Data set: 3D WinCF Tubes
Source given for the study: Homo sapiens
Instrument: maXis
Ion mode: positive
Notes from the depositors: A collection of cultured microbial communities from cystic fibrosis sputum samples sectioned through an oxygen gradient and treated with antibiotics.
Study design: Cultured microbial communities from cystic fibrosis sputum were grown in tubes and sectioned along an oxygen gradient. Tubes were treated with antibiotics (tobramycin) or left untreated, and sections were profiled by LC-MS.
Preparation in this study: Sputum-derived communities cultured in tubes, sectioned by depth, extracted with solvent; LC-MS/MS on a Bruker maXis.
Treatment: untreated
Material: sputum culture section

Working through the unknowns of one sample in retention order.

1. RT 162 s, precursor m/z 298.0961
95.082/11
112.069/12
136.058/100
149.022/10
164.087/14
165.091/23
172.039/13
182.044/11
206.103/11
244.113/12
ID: Unknown.

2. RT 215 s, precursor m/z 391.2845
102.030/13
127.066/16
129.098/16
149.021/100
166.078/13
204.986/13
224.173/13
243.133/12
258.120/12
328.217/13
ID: Tentative composition C24H39O4+. Much of the strong signal is not assigned to this ion.

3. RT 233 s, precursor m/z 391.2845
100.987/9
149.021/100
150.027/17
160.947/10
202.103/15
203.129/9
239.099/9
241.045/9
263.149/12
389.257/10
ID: Tentative composition C24H39O4+. Much of the strong signal is not assigned to this ion.
